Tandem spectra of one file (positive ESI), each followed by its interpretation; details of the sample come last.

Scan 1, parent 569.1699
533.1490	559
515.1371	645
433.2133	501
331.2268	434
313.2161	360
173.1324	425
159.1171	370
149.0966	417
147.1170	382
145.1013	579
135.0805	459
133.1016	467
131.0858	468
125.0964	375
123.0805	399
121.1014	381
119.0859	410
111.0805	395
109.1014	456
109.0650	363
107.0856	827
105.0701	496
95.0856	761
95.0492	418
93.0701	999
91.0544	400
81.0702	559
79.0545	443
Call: Ranked ion formulas (unconfirmed): C26H33O12S+ (95% of fragment height). Precursor loses 2 H2O to 533.1490. By mass alone: 173.1324 C13H17+, 159.1171 C12H15+, 149.0966 C10H13O+, 147.1170 C11H15+, 131.0858 C10H11+, 125.0964 C8H13O+, 123.0805 C8H11O+, 119.0859 C9H11+, 111.0805 C7H11O+, 109.1014 C8H13+, 109.0650 C7H9O+, 107.0856 C8H11+, 105.0701 C8H9+, 95.0856 C7H11+, 95.0492 C6H7O+, 93.0701 C7H9+, 91.0544 C7H7+, 81.0702 C6H9+, 79.0545 C6H7+. It comes off at 582 s.

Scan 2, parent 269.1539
269.1541	999	precursor
251.2005	103
251.1442	153	C18H19O+ (loss of H2O)
241.1588	210	C17H21O+ (loss of CO)
227.1432	181	C16H19O+ (loss of C2H2O)
225.1641	231	C17H21+ (loss of CO2)
223.1484	254	C17H19+ (loss of CH2O2)
213.0916	116	C14H13O2+ (loss of C4H8)
211.1120	111	C15H15O+ (loss of C3H6O)
210.1408	214	C16H18+•
209.1326	214	C16H17+ (loss of C2H4O2)
197.1326	115	C15H17+ (loss of C3H4O2)
195.1169	106	C15H15+ (loss of C3H6O2)
185.0963	97	C13H13O+ (loss of C5H8O)
183.1171	116	C14H15+ (loss of C4H6O2)
157.1012	118	C12H13+ (loss of C6H8O2)
148.0758	292
145.1018	82
133.1013	84
121.1012	98
120.0445	250
109.1015	105	C8H13+ (loss of C10H8O2)
107.0857	109	C8H11+ (loss of C10H10O2)
105.0700	80	C8H9+ (loss of C10H12O2)
95.0856	138	C7H11+ (loss of C11H10O2)
93.0698	95	C7H9+ (loss of C11H12O2)
83.0857	114	C6H11+ (loss of C12H10O2)
81.0701	112	C6H9+ (loss of C12H12O2)
Call: Ion formula C18H21O2+; adduct and structure open. Confidence 1.00. It comes off at 592 s.

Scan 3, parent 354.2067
354.2073	999	precursor
336.1964	544	C22H26NO2+ (loss of H2O)
319.2271	230
318.2422	56
318.1845	38
308.2014	107	C21H26NO+ (loss of CH2O2)
301.2160	168
290.1907	52	C21H24N+ (loss of CH2O2 + H2O)
283.2061	90	C20H27O+ (loss of C2HNO2)
273.2214	48
266.1178	52	C17H16NO2+ (loss of C5H12O)
254.1172	37	C16H16NO2+ (loss of C6H12O)
203.1433	44	C14H19O+ (loss of C8H9NO2)
185.1331	78	C14H17+ (loss of C8H11NO3)
183.1168	38	C14H15+ (loss of C8H13NO3)
171.1167	60	C13H15+ (loss of C9H13NO3)
161.1324	50	C12H17+ (loss of C10H11NO3)
159.1171	196	C12H15+ (loss of C10H13NO3)
157.1015	48	C12H13+ (loss of C10H15NO3)
145.1015	46
133.1015	67
121.1014	42
119.0857	78	C9H11+
109.1016	62	C8H13+
107.0856	61	C8H11+
105.0702	56	C8H9+
95.0856	74	C7H11+
81.0701	60	C6H9+
Call: Ion formula C22H28NO3+; adduct and structure open. A better scan would help confirm this. Confidence 0.96. It comes off at 608 s.

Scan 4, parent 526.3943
473.2058	44
449.2321	44
227.2009	999	C14H27O2+
171.1171	43	C13H15+
165.0916	42	C10H13O2+
163.1120	50	C11H15O+
159.1172	42	C12H15+
151.1120	60	C10H15O+
151.0755	53	C9H11O2+
149.0962	43	C10H13O+
145.1014	51
135.1169	44	C10H15+
135.0806	64
133.1013	76
133.0860	50
125.0964	41	C8H13O+
121.1014	71
119.0859	69	C9H11+
109.1014	102	C8H13+
109.0649	42	C7H9O+
107.0857	103	C8H11+
105.0702	48	C8H9+
101.0598	64	C5H9O2+
97.0649	47	C6H9O+
95.0857	88	C7H11+
93.0701	68	C7H9+
89.0600	120	C4H9O2+
81.0701	54	C6H9+
Call: Tentative composition C26H56NO9+. A better scan would help confirm this. Confidence 0.80. It comes off at 629 s.

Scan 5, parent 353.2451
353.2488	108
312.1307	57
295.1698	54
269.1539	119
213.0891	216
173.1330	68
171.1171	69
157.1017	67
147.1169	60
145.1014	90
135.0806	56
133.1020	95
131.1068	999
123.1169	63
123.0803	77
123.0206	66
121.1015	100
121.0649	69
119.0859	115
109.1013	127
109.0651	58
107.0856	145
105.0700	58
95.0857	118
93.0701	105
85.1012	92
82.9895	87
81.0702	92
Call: Ranked ion formulas (unconfirmed): C17H38O5P+ (91% of fragment height). By mass alone: 173.1330 C13H17+, 171.1171 C13H15+, 157.1017 C12H13+, 147.1169 C11H15+, 131.1068 C7H15O2+, 123.1169 C9H15+, 123.0803 C8H11O+, 121.0649 C8H9O+, 119.0859 C9H11+, 109.1013 C8H13+, 109.0651 C7H9O+, 107.0856 C8H11+, 105.0700 C8H9+, 95.0857 C7H11+, 93.0701 C7H9+, 85.1012 C6H13+, 81.0702 C6H9+. It comes off at 631 s.

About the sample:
Source given for the study: Ocean Environmental Samples
Mass spectrometer: Q Exactive
Study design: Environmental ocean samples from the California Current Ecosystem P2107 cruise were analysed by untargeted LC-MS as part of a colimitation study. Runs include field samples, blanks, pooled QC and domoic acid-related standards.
Method: Q Exactive
Study: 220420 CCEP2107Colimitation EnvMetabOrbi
Keywords: Ocean
Repository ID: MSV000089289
